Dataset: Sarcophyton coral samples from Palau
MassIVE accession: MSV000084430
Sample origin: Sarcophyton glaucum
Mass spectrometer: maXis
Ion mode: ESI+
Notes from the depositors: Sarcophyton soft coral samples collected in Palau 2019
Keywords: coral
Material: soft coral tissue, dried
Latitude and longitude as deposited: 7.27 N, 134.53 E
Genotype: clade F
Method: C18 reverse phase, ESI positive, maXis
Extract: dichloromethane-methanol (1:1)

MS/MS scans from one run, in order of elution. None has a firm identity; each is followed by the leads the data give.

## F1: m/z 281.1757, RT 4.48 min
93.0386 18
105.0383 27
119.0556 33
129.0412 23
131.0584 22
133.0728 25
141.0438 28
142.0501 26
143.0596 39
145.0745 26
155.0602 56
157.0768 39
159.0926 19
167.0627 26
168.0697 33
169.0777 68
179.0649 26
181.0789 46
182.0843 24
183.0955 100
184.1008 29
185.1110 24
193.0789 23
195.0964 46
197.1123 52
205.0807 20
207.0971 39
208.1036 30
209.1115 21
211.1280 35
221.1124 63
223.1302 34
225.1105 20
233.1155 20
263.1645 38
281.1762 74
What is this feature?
Losses from the precursor: H2O to 263.1645. Formula: undetermined. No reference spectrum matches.

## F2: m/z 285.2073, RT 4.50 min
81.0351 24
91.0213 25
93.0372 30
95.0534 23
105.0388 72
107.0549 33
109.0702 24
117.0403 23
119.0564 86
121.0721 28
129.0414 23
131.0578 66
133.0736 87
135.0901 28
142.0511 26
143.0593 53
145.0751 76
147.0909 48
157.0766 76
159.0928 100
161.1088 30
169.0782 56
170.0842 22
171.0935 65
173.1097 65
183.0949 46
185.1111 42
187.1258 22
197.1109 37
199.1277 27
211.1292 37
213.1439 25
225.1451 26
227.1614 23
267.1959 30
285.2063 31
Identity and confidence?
Losses from the precursor: H2O to 267.1959. Low-mass fragments fit 157.0766 C10H9N2+. Formula: undetermined. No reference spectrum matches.

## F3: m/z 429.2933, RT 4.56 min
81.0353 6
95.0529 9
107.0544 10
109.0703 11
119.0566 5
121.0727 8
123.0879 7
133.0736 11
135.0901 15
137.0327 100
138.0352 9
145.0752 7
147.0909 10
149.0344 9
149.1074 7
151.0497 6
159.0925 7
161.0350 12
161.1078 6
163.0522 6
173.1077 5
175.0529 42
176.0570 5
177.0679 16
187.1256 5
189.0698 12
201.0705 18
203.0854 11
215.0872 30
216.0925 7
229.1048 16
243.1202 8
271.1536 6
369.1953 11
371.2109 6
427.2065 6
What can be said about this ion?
Low-mass fragments fit 173.1077 C11H13N2+, 161.1078 C10H13N2+, 149.1074 C9H13N2+. Formula: undetermined. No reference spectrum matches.

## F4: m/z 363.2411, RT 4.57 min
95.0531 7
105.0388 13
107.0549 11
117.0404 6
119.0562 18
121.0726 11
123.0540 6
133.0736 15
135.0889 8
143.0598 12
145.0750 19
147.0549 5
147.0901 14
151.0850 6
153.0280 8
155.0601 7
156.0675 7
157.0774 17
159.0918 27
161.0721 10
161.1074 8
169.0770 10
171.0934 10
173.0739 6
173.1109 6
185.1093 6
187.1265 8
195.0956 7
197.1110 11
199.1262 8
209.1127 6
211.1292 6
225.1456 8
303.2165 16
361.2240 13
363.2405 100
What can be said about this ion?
Low-mass fragments fit 161.1074 C10H13N2+, 143.0598 C9H7N2+. Formula: undetermined. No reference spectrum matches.

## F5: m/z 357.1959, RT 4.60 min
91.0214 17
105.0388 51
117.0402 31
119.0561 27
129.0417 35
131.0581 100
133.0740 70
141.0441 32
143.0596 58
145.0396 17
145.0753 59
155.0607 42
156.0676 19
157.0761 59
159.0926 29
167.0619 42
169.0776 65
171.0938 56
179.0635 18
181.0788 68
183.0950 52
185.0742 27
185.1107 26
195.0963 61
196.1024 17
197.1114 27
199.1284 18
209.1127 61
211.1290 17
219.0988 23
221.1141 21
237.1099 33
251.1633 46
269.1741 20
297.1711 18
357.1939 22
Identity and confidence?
Low-mass fragments fit 157.0761 C10H9N2+, 155.0607 C10H7N2+. Formula: undetermined. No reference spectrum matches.

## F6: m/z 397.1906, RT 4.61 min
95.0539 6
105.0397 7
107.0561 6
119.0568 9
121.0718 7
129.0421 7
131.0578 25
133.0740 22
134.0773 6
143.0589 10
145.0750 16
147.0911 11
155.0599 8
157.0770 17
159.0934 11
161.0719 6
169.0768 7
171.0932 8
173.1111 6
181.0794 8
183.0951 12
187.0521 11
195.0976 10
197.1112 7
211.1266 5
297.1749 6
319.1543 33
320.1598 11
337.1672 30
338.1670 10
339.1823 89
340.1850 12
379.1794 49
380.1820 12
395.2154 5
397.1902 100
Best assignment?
Losses from the precursor: H2O to 379.1794. Formula: undetermined. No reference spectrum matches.

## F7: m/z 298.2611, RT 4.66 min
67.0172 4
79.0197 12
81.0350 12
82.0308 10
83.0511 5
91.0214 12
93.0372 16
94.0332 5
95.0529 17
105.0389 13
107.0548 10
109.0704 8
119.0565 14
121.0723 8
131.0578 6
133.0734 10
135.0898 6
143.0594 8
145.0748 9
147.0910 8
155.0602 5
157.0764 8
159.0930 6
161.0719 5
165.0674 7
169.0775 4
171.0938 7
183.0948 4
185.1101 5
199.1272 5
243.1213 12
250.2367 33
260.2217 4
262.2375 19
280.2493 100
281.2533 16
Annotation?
Losses from the precursor: H2O to 280.2493. Formula: undetermined. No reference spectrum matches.

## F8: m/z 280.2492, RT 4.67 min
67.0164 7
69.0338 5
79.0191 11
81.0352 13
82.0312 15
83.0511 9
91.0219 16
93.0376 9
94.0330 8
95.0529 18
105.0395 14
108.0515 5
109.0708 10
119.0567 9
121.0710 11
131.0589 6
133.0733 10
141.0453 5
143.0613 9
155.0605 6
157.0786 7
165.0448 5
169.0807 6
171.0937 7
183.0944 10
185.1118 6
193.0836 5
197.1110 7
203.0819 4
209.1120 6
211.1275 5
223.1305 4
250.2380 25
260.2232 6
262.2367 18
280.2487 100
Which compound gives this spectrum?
Losses from the precursor: CH2O to 250.2380. Low-mass fragments fit 69.0338 C4H5O+. Formula: undetermined. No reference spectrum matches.

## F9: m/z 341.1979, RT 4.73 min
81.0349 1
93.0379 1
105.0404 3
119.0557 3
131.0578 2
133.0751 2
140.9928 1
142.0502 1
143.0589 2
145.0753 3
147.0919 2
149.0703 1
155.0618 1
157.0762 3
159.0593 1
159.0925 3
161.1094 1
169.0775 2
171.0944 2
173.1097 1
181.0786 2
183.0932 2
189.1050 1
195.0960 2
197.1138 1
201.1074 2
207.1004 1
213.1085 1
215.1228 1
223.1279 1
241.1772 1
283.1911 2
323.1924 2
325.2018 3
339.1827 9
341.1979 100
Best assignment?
Best ion formula, uncertain: C18H29O6+. May be an in-source fragment.

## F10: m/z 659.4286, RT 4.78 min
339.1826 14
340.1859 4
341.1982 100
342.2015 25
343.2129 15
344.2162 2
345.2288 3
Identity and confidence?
Best ion formula, uncertain: C40H60NaO6+. Another ion of the same compound would help confirm this.

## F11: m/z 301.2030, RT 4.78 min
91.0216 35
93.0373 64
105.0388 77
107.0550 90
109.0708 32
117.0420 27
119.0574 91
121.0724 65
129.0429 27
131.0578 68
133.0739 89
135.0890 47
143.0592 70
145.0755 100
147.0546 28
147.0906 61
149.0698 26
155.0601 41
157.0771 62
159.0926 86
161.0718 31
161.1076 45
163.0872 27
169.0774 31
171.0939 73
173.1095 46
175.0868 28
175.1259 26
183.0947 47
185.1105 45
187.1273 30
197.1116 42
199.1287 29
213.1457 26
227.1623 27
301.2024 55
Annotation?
Low-mass fragments fit 161.1076 C10H13N2+, 145.0755 C9H9N2+. Formula: undetermined. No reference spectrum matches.

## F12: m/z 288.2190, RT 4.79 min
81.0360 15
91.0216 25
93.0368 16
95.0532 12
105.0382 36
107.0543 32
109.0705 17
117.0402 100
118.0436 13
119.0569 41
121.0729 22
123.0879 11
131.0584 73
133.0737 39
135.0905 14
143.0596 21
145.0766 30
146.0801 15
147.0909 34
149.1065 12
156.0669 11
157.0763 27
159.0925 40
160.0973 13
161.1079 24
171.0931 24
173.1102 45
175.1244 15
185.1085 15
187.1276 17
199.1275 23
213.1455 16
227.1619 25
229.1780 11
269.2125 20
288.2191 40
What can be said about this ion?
Low-mass fragments fit 161.1079 C10H13N2+, 157.0763 C10H9N2+, 145.0766 C9H9N2+. Formula: undetermined. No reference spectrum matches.

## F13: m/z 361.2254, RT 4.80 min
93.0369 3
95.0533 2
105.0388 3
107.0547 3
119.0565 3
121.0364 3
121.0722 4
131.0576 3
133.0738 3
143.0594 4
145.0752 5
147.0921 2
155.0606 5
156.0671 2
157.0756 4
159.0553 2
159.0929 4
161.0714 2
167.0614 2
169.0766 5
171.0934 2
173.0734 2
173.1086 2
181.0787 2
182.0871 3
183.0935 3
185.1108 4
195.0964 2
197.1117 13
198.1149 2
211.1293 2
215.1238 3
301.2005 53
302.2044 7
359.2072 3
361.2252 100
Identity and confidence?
Low-mass fragments fit 169.0766 C11H9N2+, 157.0756 C10H9N2+. Formula: undetermined. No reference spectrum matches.

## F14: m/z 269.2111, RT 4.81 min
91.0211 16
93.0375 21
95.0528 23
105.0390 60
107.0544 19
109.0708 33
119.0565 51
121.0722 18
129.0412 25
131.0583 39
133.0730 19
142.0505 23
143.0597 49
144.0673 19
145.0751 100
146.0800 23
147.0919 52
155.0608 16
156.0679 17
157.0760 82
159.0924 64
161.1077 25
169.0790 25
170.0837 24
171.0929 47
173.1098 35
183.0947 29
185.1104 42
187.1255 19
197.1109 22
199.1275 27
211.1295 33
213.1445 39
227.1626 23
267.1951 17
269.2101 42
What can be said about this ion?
Losses from the precursor: C3H6 to 227.1626. Formula: undetermined. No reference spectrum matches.

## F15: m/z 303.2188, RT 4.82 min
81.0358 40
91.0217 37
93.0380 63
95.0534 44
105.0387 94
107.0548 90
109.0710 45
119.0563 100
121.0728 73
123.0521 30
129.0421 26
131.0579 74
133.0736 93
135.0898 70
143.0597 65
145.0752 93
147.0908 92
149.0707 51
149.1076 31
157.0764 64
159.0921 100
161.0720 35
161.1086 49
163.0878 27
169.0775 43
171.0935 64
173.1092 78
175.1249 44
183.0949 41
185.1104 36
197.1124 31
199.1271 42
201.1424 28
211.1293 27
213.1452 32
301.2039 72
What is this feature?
Low-mass fragments fit 157.0764 C10H9N2+, 149.1076 C9H13N2+. Formula: undetermined. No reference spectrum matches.
